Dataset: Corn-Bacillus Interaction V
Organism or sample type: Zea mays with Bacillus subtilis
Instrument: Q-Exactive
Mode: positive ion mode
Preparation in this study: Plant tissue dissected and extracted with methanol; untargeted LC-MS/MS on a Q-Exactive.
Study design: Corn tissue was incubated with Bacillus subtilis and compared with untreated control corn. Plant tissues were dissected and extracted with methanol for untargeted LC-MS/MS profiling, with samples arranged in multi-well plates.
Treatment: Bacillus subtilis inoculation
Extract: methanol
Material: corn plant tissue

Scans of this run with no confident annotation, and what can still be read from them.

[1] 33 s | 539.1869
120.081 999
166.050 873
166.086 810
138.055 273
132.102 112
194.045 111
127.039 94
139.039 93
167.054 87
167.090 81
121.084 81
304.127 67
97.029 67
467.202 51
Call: Fragments with one fitting formula: 139.039 C7H7O3+, 138.055 C7H8NO2+, 132.102 C6H14NO2+, 127.039 C6H7O3+, 120.081 C8H10N+, 97.029 C5H5O2+. Often a marker: 120.081 (phenylalanine immonium); isomers are possible.

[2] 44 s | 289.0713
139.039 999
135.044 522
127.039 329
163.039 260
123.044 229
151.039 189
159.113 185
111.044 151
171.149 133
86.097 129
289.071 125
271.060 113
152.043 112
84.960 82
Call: Ranked ion formulas (unconfirmed): C13H15ClN2NaO2+ (score 0.10, explains 74%). Mass differences fit H2O to 271.060. Fragments with one fitting formula: 139.039 C7H7O3+, 127.039 C6H7O3+, 123.044 C7H7O2+, 111.044 C6H7O2+, 86.097 C5H12N+.

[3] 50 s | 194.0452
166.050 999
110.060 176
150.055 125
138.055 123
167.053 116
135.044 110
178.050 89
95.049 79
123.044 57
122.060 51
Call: Composition C9H8NO4+; not identified further. Estimated probability 1.00.
Assigned peaks: m/z 166.050 C8H8NO3+ loss of CO; m/z 150.055 C8H8NO2+ loss of CO2; m/z 138.055 C7H8NO2+ loss of C2O2; m/z 135.044 C8H7O2+ loss of CHNO2; m/z 123.044 C7H7O2+ loss of C2HNO2; m/z 122.060 C7H8NO+ loss of C2O3; m/z 110.060 C6H8NO+ loss of C3O3; m/z 95.049 C6H7O+ loss of C3HNO3
Structure candidates, most likely first: DIMBOA, COc1ccc2c(c1)OC(O)C(=O)N2O as [M+H-H2O]+: 30%; COc1ccc2c(c1)N(O)C(=O)C2=O as [M+H]+: 5%; other: 65%

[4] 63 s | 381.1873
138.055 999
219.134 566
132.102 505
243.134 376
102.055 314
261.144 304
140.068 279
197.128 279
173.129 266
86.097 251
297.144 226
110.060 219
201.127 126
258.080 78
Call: Ion C15H29N2O9+, likely [M+H]+ of C15H28N2O9; structure open. Estimated probability 0.85.
Assigned peaks: m/z 297.144 C14H21N2O5+ loss of CH8O4; m/z 261.144 C11H21N2O5+ loss of C4H8O4; m/z 243.134 C11H19N2O4+ loss of C4H10O5; m/z 219.134 C9H19N2O4+ loss of C6H10O5; m/z 197.128 C10H17N2O2+ loss of C5H12O7; m/z 173.129 C8H17N2O2+; m/z 138.055 C7H8NO2+; m/z 132.102 C6H14NO2+; m/z 110.060 C6H8NO+; m/z 102.055 C4H8NO2+; m/z 86.097 C5H12N+

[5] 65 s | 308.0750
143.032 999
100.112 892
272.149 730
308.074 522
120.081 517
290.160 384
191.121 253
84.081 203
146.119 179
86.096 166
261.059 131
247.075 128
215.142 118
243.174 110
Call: Fragments with one fitting formula: 120.081 C8H10N+, 100.112 C6H14N+, 86.096 C5H12N+, 84.081 C5H10N+. Often a marker: 120.081 (phenylalanine immonium), 86.096 (leucine or isoleucine immonium), 84.081 (lysine or pipecolate immonium); isomers are possible.

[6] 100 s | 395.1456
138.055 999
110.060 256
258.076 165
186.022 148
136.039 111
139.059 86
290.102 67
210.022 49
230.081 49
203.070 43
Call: Fragments with one fitting formula: 138.055 C7H8NO2+, 110.060 C6H8NO+.

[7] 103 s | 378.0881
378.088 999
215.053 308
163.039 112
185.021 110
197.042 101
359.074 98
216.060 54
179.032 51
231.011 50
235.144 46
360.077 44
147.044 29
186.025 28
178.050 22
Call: [M+Na]+ of C16H18O9; best candidate, uncertain: Chlorogenic Acid, O=C(C=Cc1ccc(O)c(O)c1)OC1CC(O)(C(=O)O)CC(O)C1O. The selected precursor is its M+1 isotope peak. Estimated probability 0.50.

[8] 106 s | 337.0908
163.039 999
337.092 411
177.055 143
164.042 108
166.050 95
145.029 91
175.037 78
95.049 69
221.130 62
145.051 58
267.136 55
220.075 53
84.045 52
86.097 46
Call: Best ion formula, uncertain: C14H18NaO8+. This scan alone may not settle the call. Estimated probability 0.73.
Assigned peaks: m/z 337.092 precursor; m/z 177.055 C10H9O3+ loss of C4H9NaO5; m/z 175.037 C8H8NaO3+ loss of C6H10O5; m/z 163.039 C9H7O3+ loss of C5H11NaO5; m/z 145.029 C9H5O2+ loss of C5H13NaO6; m/z 95.049 C6H7O+

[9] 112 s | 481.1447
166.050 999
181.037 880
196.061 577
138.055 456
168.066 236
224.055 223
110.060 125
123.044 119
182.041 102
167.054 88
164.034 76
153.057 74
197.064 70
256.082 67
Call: Fragments with one fitting formula: 168.066 C8H10NO3+, 138.055 C7H8NO2+, 123.044 C7H7O2+, 110.060 C6H8NO+.

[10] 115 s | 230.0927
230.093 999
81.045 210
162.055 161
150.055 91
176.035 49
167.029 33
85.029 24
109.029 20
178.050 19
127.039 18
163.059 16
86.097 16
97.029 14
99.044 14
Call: Best ion formula, uncertain: C12H12N3O2+. Estimated probability 0.87.
Assigned peaks: m/z 230.093 precursor; m/z 162.055 C9H8NO2+ loss of C3H4N2; m/z 150.055 C8H8NO2+ loss of C4H4N2; m/z 109.029 C6H5O2+ loss of C6H7N3; m/z 99.044 C5H7O2+ loss of C7H5N3; m/z 97.029 C5H5O2+ loss of C7H7N3; m/z 85.029 C4H5O2+ loss of C8H7N3; m/z 81.045 C4H5N2+ loss of C8H7NO2

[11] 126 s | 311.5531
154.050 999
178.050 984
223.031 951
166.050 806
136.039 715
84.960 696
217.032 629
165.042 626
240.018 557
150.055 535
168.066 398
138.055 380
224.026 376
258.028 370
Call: Unassigned.

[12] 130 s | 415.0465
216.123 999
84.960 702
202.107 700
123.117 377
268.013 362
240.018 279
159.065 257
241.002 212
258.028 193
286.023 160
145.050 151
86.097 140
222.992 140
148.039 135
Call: Fragments with one fitting formula: 123.117 C9H15+, 86.097 C5H12N+.

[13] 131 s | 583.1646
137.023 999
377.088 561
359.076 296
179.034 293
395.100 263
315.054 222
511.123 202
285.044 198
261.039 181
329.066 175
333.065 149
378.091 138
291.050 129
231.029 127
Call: Ranked ion formulas (unconfirmed): C20H32N4O14P+ (score 0.10, explains 100%).

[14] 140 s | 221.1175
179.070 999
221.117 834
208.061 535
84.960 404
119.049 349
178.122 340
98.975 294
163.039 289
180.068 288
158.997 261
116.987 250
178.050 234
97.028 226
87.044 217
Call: Composition C13H17O3+; not identified further.

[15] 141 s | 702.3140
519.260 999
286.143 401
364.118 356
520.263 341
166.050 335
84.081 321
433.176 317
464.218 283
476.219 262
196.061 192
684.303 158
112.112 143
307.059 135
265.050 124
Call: Ranked ion formulas (unconfirmed): C36H48NO13+ (score 0.55, explains 91%). If C36H48NO13+: main product ions: 684.303 C36H46NO12+, 519.260 C28H39O9+, 364.118 C21H18NO5+, 307.059 C18H11O5+, 286.143 C17H20NO3+, 265.050 C16H9O4+, 196.061 C9H10NO4+, 166.050 C8H8NO3+, 112.112 C7H14N+, 84.081 C5H10N+. Mass differences fit H2O to 684.303.

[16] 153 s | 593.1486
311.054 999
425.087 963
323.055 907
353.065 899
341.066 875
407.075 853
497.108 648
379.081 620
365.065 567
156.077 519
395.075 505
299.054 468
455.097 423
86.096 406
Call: Fragments with one fitting formula: 156.077 C6H10N3O2+, 86.096 C5H12N+. Often a marker: 86.096 (leucine or isoleucine immonium); isomers are possible.

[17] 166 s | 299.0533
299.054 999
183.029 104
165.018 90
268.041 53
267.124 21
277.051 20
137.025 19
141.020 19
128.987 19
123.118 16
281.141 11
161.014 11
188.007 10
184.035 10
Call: Best ion formula, uncertain: C14H12NaO6+. This scan alone may not settle the call. Estimated probability 0.75.
Assigned peaks: m/z 299.054 precursor; m/z 183.029 C8H7O5+ loss of C6H5NaO; m/z 165.018 C8H5O4+ loss of C6H7NaO2

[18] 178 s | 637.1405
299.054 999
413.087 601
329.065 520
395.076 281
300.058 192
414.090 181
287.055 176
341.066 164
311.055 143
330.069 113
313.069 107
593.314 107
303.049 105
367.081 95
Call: Ion C28H29O17+, likely [M+H]+ of C28H28O17; structure open. Estimated probability 0.73.
Assigned peaks: m/z 413.087 C21H17O9+; m/z 395.076 C21H15O8+; m/z 367.081 C20H15O7+; m/z 341.066 C18H13O7+; m/z 329.065 C17H13O7+; m/z 311.055 C17H11O6+; m/z 303.049 C15H11O7+; m/z 299.054 C16H11O6+; m/z 287.055 C15H11O6+

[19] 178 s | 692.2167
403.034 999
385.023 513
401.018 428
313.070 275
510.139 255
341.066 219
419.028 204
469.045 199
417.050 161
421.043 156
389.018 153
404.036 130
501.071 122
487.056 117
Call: Ion C32H38NO16+, likely [M+H]+ of C32H37NO16; structure open.

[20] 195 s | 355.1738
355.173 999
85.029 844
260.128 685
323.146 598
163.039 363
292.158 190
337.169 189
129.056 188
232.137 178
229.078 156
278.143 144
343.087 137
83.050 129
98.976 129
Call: Fragments with one fitting formula: 85.029 C4H5O2+.

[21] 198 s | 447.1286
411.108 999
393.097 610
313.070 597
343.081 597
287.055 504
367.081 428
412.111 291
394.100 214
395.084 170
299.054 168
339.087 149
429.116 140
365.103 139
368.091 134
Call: Tentatively COc1cc(-c2cc(=O)c3c(O)c(C4OC(C)C(O)C(O)C4O)c(O)cc3o2)ccc1O or a related isomer (C22H22O10, [M+H]+). Estimated probability 0.52.
Assigned peaks: m/z 411.108 C22H19O8+ loss of 2 H2O; m/z 393.097 C22H17O7+ loss of 3 H2O; m/z 367.081 C20H15O7+ loss of C2H8O3; m/z 365.103 C21H17O6+ loss of CH6O4; m/z 343.081 C18H15O7+ loss of C4H8O3; m/z 339.087 C19H15O6+ loss of C3H8O4; m/z 313.070 C17H13O6+ loss of C5H10O4; m/z 299.054 C16H11O6+ loss of C6H12O4; m/z 287.055 C15H11O6+ loss of C7H12O4

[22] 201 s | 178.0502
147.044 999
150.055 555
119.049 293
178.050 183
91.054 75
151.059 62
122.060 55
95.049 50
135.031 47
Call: Composition C9H8NO3+; not identified further.

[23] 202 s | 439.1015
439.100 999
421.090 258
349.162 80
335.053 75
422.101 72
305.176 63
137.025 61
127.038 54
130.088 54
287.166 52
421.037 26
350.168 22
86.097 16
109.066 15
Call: Best ion formula, uncertain: C21H20NaO9+. This scan alone may not settle the call. Estimated probability 0.69.
Assigned peaks: m/z 439.100 precursor; m/z 421.090 C21H18NaO8+ loss of H2O; m/z 335.053 C17H12NaO6+ loss of C4H8O3; m/z 127.038 C6H7O3+; m/z 109.066 C7H9O+

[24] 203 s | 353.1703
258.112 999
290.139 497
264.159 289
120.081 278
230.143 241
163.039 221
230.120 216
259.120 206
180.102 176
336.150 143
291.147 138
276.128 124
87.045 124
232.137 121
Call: Best ion formula, uncertain: C17H25N2O6+. Estimated probability 0.76.
Assigned peaks: m/z 291.147 C16H21NO4+•; m/z 290.139 C16H20NO4+ loss of CH5NO2; m/z 264.159 C15H22NO3+ loss of C2H3NO3; m/z 259.120 C15H17NO3+•; m/z 258.112 C15H16NO3+ loss of C2H9NO3; m/z 180.102 C10H14NO2+ loss of C7H11NO4; m/z 163.039 C9H7O3+ loss of C8H18N2O3; m/z 120.081 C8H10N+; m/z 87.045 C4H7O2+

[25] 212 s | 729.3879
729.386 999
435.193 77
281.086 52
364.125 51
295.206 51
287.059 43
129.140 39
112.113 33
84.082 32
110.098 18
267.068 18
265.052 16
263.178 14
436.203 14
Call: Fragments with one fitting formula: 84.082 C5H10N+. Often a marker: 84.082 (lysine or pipecolate immonium); isomers are possible.

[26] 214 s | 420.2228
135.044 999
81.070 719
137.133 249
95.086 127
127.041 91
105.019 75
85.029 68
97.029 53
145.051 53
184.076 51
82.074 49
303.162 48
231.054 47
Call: Ion C19H34NO9+, likely [M+NH4]+ of C19H30O9; structure open. Estimated probability 0.89.
Assigned peaks: m/z 184.076 C12H10NO+; m/z 137.133 C10H17+; m/z 135.044 C8H7O2+; m/z 97.029 C5H5O2+; m/z 95.086 C7H11+; m/z 85.029 C4H5O2+; m/z 81.070 C6H9+
Structure candidates for C19H30O9 [M+NH4]+, most likely first: C=CC(C)(CCC=C(C)C)OC1OC(COC(=O)CC(=O)O)C(O)C(O)C1O: 44%; CC(C)=CCCC(C)=CCOC1OC(COC(=O)CC(=O)O)C(O)C(O)C1O: 33%; other: 23%

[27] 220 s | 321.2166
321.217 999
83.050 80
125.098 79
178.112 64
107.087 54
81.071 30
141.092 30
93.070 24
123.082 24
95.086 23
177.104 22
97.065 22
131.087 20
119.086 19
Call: Fragments with one fitting formula: 97.065 C6H9O+, 95.086 C7H11+, 93.070 C7H9+, 83.050 C5H7O+, 81.071 C6H9+.

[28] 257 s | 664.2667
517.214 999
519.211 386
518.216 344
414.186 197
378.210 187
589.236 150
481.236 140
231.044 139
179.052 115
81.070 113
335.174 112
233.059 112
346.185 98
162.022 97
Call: Mass differences fit C2H5NO2 to 589.236. Fragments with one fitting formula: 81.070 C6H9+.

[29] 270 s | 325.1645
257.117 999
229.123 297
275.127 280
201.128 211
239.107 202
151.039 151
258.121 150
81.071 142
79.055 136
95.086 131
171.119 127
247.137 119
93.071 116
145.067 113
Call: Ion C17H25O6+, likely [M+H]+ of C17H24O6; structure open. Estimated probability 0.85.
Assigned peaks: m/z 275.127 C16H19O4+ loss of CH6O2; m/z 257.117 C16H17O3+ loss of CH8O3; m/z 239.107 C16H15O2+ loss of CH10O4; m/z 229.123 C15H17O2+ loss of C2H8O4; m/z 201.128 C14H17O+ loss of C3H8O5; m/z 151.039 C8H7O3+ loss of C9H18O3; m/z 95.086 C7H11+; m/z 81.071 C6H9+; m/z 79.055 C6H7+
